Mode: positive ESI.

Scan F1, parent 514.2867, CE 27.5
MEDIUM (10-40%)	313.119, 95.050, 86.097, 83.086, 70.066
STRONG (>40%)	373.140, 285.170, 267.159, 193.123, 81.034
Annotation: Best ion formula, uncertain: C22H44NO12+.

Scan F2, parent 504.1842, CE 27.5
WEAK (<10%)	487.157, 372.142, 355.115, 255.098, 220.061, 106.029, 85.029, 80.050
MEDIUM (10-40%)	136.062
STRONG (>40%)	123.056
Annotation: Small ions: 136.062 C5H6N5+, 123.056 C6H7N2O+. Formula candidates: C21H26N7O8+ (score 0.45, explains 77%).

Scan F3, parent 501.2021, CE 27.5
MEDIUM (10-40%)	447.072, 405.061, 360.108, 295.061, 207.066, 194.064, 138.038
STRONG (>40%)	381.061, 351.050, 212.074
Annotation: No annotation.

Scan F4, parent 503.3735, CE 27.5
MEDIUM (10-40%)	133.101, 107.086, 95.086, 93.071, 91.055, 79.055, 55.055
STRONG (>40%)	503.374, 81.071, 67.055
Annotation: Peaks explained: 93.071 C7H9+, 81.071 C6H9+, 79.055 C6H7+, 67.055 C5H7+. Best ion formula, uncertain: C31H51O5+.

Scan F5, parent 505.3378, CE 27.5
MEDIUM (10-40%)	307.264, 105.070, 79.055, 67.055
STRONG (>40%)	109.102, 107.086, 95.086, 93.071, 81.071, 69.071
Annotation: Small ions: 109.102 C8H13+, 107.086 C8H11+, 105.070 C8H9+, 93.071 C7H9+.

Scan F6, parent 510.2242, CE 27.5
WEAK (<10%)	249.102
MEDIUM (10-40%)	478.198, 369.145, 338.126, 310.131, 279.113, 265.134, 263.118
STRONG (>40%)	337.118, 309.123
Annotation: Neutral losses: CH4O to 478.198. Fragment formulas: 337.118 C19H17N2O4+, 309.123 C18H17N2O3+, 265.134 C17H17N2O+. Best ion formula, uncertain: C27H32N3O7+.

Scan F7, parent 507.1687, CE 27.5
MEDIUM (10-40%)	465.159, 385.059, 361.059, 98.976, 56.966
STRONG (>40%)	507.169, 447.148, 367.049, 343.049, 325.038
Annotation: Neutral losses: C2H2O to 465.159, C2H4O2 to 447.148.

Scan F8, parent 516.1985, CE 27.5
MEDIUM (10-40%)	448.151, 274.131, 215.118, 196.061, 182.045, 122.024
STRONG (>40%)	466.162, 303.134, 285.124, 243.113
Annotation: Formula candidates: C25H30N3O9+ (score 0.68, explains 89%). If right, neutral C25H29N3O9, [M+H]+. Assuming C25H30N3O9+: fragments: 466.162 C24H24N3O7+, 303.134 C16H19N2O4+, 285.124 C16H17N2O3+, 243.113 C14H15N2O2+.

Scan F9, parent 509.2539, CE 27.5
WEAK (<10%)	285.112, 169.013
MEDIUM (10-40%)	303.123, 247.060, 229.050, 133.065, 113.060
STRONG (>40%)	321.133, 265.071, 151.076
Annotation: Main product ions: 321.133 C17H21O6+, 265.071 C13H13O6+, 247.060 C13H11O5+, 151.076 C9H11O2+. Likely formula C30H36O7 ([M+H]+, ion C30H37O7+).

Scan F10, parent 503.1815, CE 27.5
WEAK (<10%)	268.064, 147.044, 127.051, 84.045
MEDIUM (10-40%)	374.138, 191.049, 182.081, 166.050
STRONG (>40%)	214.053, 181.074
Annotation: Neutral losses: C5H7NO3 to 374.138. Small ions: 127.051 C5H7N2O2+. Formula candidates: C20H31N4O9S+ (score 0.16, explains 90%).

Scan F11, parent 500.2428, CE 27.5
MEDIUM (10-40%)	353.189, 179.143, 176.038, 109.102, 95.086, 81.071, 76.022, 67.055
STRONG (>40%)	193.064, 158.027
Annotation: Small ions: 109.102 C8H13+, 95.086 C7H11+. Formula candidates: C23H38N3O7S+ (score 0.52, explains 76%). If right, neutral C23H37N3O7S, [M+H]+.

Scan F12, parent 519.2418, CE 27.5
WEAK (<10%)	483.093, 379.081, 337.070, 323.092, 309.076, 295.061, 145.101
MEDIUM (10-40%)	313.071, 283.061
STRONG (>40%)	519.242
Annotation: Small ions: 145.101 C11H13+.

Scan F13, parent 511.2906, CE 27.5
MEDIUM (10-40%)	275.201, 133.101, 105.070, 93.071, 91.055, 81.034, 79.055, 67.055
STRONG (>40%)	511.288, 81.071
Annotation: Small ions: 133.101 C10H13+, 105.070 C8H9+, 91.055 C7H7+.

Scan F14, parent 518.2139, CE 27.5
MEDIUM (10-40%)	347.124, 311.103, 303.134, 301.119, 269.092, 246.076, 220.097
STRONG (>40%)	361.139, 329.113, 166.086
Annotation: Small ions: 166.086 C9H12NO2+. Formula candidates: C25H32N3O9+ (score 0.42, explains 100%).

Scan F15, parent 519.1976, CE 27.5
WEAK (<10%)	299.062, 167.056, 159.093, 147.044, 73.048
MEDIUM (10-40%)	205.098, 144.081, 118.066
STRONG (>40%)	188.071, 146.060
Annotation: Small ions: 167.056 C6H7N4O2+, 144.081 C10H10N+, 118.066 C8H8N+.

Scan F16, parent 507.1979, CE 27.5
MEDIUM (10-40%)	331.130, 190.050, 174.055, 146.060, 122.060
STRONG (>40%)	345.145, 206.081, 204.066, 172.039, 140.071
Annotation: Neutral losses: C6H10O5 to 345.145. Formula candidates: C24H31N2O10+ (score 0.71, explains 95%). Assuming C24H31N2O10+: assigned ions: 345.145 C18H21N2O5+, 206.081 C11H12NO3+, 204.066 C11H10NO3+, 172.039 C10H6NO2+, 140.071 C7H10NO2+, 122.060 C7H8NO+.

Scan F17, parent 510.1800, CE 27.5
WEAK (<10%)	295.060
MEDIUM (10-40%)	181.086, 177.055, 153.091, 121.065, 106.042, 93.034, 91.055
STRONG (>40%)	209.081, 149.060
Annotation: Small ions: 121.065 C8H9O+, 93.034 C6H5O+.

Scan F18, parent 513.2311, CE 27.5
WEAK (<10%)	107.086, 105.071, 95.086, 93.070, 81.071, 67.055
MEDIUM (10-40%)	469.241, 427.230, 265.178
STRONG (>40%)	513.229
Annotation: Neutral losses: CO2 to 469.241, C3H2O3 to 427.230. Small ions: 107.086 C8H11+, 95.086 C7H11+, 93.070 C7H9+. Formula candidates: C23H38NaO11+ (score 0.31, explains 70%).

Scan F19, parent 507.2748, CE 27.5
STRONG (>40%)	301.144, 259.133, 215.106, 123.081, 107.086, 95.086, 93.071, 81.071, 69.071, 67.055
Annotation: Small ions: 123.081 C8H11O+, 107.086 C8H11+, 95.086 C7H11+.

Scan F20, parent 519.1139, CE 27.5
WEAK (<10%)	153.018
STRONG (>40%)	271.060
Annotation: Peaks explained: 271.060 C15H11O5+, 153.018 C7H5O4+. [M+H]+ of C24H22O13; probably O=C(O)CC(=O)OCC1OC(Oc2cc(O)c3c(=O)cc(-c4ccc(O)cc4)oc3c2)C(O)C(O)C1O or a near isomer.

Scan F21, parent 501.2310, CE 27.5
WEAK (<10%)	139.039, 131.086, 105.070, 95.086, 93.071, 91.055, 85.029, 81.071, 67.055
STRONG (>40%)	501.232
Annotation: Small ions: 139.039 C7H7O3+, 131.086 C10H11+, 105.070 C8H9+.

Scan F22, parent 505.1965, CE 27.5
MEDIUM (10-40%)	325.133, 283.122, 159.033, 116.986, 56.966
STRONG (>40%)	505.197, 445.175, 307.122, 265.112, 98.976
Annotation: Probably not a sample metabolite as such: calcium adduct ion, CaC16H38N4O9Cl+.

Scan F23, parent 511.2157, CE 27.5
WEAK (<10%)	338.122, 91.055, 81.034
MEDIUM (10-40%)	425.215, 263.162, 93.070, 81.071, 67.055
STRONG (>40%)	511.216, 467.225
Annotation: Neutral losses: CO2 to 467.225, C3H2O3 to 425.215. Peaks explained: 467.225 C22H36NaO9+, 425.215 C20H34NaO8+, 263.162 C14H24NaO3+, 67.055 C5H7+. Best ion formula, uncertain: C23H36NaO11+.

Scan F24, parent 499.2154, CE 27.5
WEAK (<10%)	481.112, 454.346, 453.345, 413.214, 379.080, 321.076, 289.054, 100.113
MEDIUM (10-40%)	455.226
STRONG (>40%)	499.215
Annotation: Neutral losses: CO2 to 455.226, C3H2O3 to 413.214. Peaks explained: 455.226 C21H36NaO9+, 413.214 C19H34NaO8+, 289.054 C9H14NaO9+. Best ion formula, uncertain: C22H36NaO11+.

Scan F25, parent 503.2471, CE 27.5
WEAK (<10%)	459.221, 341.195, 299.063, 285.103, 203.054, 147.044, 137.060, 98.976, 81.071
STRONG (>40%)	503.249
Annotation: Neutral losses: C6H10O5 to 341.195. Small ions: 137.060 C8H9O2+.

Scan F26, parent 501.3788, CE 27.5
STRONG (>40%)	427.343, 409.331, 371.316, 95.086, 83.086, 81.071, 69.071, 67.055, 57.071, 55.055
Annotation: Small ions: 95.086 C7H11+.

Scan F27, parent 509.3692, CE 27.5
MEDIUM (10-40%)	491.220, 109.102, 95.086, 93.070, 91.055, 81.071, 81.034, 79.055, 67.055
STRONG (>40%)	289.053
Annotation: Small ions: 109.102 C8H13+, 95.086 C7H11+, 93.070 C7H9+, 91.055 C7H7+.

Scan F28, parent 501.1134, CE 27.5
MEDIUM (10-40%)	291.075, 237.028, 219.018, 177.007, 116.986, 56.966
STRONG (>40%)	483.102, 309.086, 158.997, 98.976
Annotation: Likely metal adduct ion.

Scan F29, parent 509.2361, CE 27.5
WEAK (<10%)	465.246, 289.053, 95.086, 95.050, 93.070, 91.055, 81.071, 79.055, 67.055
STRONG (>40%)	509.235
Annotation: Neutral losses: CO2 to 465.246. Best ion formula, uncertain: C24H38NaO10+. This spectrum alone may not be enough to confirm it.

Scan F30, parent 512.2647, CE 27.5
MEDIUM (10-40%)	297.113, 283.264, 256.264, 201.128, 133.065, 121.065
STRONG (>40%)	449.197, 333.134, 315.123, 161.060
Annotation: Main product ions: 449.197 C27H29O6+, 333.134 C18H21O6+, 315.123 C18H19O5+, 201.128 C14H17O+, 161.060 C10H9O2+, 133.065 C9H9O+. Best ion formula, uncertain: C29H38NO7+.

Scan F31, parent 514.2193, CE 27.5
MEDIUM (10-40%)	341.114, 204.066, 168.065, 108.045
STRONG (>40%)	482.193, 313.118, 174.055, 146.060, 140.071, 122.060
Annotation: Neutral losses: CH4O to 482.193. Peaks explained: 482.193 C25H28N3O7+, 313.118 C17H17N2O4+, 174.055 C10H8NO2+, 146.060 C9H8NO+, 140.071 C7H10NO2+, 122.060 C7H8NO+. Best ion formula, uncertain: C26H32N3O8+.

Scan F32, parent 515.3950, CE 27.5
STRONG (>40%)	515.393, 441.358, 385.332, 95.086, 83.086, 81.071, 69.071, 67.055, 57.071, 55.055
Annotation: Main product ions: 95.086 C7H11+, 81.071 C6H9+, 69.071 C5H9+. Best ion formula, uncertain: C29H55O7+.

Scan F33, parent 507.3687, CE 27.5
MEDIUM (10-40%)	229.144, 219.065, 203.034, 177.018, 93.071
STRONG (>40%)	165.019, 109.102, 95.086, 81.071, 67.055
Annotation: Fragments: 81.071 C6H9+, 67.055 C5H7+. Best ion formula, uncertain: C30H51O6+.

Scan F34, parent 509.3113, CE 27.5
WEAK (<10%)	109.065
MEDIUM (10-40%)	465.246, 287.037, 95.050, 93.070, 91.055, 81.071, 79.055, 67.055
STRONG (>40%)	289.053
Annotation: Best ion formula, uncertain: C28H45O8+.

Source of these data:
Organism listed for the study: Rhynchosia volubilis
Instrument: Q Exactive
Project: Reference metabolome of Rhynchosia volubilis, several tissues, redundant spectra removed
